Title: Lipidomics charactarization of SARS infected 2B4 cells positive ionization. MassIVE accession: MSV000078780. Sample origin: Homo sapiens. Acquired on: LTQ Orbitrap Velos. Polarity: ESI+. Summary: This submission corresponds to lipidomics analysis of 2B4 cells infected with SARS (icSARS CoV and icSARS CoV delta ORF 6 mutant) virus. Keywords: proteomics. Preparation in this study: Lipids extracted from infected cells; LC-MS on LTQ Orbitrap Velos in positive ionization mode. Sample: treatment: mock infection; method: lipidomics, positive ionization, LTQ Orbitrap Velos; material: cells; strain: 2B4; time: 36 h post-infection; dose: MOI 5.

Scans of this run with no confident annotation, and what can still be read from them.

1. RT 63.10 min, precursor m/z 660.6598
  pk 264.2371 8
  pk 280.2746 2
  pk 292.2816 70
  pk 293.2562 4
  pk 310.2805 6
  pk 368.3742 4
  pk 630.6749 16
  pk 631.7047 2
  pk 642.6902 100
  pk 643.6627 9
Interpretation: Reads as inorganic or metal-containing ion. Estimated probability 0.80.

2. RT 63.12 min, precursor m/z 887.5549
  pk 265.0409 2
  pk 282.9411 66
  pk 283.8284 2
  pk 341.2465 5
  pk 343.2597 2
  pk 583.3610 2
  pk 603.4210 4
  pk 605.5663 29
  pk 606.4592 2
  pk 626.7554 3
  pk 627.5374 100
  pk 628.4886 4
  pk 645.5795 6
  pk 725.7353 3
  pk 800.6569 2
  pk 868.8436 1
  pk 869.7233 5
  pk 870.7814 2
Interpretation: Composition C45H85NaO13P+; not identified further. This scan alone may not settle the call.

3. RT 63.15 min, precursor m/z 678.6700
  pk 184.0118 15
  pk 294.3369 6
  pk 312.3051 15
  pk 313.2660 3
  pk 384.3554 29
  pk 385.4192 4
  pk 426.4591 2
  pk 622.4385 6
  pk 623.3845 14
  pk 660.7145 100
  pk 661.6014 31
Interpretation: Ion formula probably C44H88NO3+. This scan alone may not settle the call.

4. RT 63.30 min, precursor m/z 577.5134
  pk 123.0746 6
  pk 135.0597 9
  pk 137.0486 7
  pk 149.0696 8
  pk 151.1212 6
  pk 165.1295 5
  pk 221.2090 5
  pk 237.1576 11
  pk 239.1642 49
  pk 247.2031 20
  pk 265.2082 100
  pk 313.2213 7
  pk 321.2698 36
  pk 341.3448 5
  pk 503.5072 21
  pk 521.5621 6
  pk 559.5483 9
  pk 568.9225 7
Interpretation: Ion formula probably C37H69O4+. This scan alone may not settle the call.

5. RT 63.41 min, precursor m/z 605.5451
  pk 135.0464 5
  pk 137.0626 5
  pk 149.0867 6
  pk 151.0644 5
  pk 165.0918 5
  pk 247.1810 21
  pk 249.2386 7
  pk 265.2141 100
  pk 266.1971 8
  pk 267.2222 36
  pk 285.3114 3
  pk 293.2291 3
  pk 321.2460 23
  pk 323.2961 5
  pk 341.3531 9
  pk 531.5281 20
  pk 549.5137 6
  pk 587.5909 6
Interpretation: Ion formula probably C39H73O4+. Estimated probability 0.61.
Peak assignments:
  265.2141 C17H29O2+

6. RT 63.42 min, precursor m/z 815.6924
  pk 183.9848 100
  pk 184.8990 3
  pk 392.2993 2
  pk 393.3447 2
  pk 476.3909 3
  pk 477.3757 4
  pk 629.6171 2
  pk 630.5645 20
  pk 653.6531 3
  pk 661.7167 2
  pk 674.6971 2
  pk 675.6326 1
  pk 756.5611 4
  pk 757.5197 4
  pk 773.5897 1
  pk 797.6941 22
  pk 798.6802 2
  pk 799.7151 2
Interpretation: Ion formula probably C47H96N2O6P+. This scan alone may not settle the call. Some main peaks are unassigned, so the spectrum may be mixed.

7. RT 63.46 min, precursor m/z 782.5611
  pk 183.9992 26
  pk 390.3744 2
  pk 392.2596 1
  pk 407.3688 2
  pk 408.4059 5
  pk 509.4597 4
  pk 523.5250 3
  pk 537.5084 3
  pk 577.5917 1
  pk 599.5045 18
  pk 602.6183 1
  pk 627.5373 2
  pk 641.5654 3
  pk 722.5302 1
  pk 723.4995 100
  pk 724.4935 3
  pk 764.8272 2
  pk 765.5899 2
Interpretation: Ion formula probably C42H82NNaO8P+. This scan alone may not settle the call.

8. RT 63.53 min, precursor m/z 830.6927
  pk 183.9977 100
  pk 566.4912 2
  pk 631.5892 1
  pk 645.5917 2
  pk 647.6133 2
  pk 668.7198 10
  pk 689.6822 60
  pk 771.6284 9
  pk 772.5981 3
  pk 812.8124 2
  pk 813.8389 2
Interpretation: Composition C48H97NO7P+; not identified further. This scan alone may not settle the call. Some main peaks are unassigned, so the spectrum may be mixed.

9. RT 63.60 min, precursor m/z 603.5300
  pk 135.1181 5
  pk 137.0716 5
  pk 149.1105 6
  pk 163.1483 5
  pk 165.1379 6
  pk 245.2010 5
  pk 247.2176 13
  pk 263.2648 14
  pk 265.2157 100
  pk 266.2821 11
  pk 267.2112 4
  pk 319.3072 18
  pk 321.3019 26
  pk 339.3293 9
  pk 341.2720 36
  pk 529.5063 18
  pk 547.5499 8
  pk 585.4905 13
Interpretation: Ion formula probably C39H71O4+.

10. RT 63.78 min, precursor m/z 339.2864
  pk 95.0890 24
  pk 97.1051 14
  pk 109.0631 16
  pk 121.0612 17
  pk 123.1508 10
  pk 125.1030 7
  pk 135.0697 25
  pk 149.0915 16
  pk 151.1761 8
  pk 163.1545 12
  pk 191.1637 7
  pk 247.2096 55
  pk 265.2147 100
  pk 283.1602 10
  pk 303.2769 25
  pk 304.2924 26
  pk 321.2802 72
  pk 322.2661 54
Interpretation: Small ions: 163.1545 C6H19N4O+.

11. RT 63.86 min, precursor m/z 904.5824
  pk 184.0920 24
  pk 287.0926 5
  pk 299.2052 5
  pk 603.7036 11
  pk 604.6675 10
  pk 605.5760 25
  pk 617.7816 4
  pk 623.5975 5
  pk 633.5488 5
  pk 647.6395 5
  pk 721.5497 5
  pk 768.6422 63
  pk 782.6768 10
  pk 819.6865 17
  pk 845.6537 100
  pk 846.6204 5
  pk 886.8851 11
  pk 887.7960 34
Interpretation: Ion formula probably C47H87NO13P+. Some main peaks are unassigned, so the spectrum may be mixed.

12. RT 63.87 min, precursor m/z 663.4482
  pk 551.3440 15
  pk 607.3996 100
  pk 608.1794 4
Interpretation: Composition C42H64O4P+; not identified further. This scan alone may not settle the call. Some main peaks are unassigned, so the spectrum may be mixed.

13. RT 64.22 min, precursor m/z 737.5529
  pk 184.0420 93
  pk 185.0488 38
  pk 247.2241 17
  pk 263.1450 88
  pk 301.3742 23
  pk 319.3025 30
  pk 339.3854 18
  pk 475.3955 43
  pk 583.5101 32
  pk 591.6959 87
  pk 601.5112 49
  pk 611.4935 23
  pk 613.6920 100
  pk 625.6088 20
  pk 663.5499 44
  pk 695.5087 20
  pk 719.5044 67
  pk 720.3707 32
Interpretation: Ion formula probably C42H78N2O6P+. This scan alone may not settle the call.

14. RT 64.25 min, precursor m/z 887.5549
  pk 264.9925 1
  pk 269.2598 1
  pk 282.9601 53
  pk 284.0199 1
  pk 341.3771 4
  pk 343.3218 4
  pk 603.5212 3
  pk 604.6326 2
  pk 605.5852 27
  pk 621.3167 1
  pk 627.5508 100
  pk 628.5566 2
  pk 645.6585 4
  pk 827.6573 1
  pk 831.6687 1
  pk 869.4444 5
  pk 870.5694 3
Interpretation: Likely formula C45H85O13P ([M+Na]+, ion C45H85NaO13P+). Likely class: Glycerophospholipids. This scan alone may not settle the call. Estimated probability 0.91.
Peak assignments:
  627.5508 C38H75O6+

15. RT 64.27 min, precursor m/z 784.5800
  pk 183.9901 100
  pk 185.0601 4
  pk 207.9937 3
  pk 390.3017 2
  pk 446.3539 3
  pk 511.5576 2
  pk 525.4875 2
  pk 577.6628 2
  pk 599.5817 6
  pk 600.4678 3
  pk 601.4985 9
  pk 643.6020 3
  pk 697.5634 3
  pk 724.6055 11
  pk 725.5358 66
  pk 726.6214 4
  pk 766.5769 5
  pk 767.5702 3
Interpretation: Ion formula probably C44H83NO8P+. This scan alone may not settle the call. Estimated probability 0.70.
Peak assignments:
  183.9901 C7H5O4P+•

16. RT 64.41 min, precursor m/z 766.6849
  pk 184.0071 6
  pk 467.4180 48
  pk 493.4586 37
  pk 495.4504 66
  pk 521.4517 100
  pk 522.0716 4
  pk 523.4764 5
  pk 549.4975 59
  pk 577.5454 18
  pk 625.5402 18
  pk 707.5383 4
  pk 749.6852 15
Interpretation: Likely formula C47H88O6 ([M+NH4]+, ion C47H92NO6+).

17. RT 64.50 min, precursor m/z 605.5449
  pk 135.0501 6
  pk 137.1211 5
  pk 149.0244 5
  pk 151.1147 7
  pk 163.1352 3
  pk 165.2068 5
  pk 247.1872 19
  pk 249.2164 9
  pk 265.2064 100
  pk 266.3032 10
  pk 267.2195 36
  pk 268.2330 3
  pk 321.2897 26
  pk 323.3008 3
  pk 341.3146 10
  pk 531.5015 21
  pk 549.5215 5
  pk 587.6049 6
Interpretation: Composition C39H73O4+; not identified further. This scan alone may not settle the call.

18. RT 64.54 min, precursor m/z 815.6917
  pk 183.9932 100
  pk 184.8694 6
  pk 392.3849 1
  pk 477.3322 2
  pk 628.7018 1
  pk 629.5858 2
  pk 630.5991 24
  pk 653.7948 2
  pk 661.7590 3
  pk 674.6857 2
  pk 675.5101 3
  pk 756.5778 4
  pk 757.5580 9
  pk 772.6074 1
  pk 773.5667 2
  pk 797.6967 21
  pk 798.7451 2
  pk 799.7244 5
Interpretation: Ion formula probably C47H96N2O6P+.

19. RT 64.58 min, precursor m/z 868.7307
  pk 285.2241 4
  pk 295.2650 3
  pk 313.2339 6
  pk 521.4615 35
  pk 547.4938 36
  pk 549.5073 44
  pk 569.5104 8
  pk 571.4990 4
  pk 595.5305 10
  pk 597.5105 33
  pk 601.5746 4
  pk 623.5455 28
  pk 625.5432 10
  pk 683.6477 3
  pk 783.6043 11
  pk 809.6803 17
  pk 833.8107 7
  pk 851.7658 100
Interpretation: Ion formula probably C55H98NO6+.

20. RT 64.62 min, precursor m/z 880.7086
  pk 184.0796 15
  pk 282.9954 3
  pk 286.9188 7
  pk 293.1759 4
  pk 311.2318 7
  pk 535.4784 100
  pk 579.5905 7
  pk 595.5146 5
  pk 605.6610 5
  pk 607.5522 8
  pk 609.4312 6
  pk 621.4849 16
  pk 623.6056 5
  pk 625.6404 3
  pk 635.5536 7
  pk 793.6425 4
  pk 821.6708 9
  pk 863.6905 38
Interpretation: Ion formula probably C52H99NO7P+. This scan alone may not settle the call.

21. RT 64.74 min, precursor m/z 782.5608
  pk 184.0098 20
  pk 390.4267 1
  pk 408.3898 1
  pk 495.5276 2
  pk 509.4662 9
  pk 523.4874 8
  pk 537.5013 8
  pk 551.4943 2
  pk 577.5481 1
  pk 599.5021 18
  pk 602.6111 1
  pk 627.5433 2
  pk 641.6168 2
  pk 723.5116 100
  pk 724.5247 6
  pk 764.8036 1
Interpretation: Ion formula probably C44H81NO8P+. This scan alone may not settle the call. Some main peaks are unassigned, so the spectrum may be mixed.

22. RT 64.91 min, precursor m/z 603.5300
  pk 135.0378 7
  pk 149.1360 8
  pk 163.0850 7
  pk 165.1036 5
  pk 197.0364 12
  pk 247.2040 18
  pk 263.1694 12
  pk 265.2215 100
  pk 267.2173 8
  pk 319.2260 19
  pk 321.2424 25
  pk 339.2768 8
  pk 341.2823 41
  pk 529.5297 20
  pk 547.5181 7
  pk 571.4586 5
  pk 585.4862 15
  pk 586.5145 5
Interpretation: Ion formula probably C39H71O4+.

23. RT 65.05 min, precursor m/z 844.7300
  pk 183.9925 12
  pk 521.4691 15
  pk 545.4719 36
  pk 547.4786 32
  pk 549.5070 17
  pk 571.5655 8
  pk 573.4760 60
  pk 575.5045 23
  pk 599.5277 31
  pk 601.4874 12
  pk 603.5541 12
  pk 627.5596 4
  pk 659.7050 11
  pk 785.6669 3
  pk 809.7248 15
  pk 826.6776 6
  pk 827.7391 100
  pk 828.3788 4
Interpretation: Ion formula probably C53H98NO6+.

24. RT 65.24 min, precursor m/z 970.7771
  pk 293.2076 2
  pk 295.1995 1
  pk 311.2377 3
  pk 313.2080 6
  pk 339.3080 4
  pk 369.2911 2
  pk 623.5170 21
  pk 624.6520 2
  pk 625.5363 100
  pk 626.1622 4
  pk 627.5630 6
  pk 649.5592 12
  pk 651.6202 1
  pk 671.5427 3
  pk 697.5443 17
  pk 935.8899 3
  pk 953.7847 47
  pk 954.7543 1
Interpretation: Ion formula probably C63H104NO6+.
Peak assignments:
  649.5592 C40H75NO5+•
  625.5363 C38H73O6+

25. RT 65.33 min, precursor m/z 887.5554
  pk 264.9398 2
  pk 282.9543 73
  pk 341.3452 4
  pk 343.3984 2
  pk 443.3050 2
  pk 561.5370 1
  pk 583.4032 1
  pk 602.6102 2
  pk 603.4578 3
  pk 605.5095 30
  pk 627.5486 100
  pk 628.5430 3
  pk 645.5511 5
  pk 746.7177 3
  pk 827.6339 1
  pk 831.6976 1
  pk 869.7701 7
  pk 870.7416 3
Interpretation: Ion formula probably C47H84O13P+. This scan alone may not settle the call.
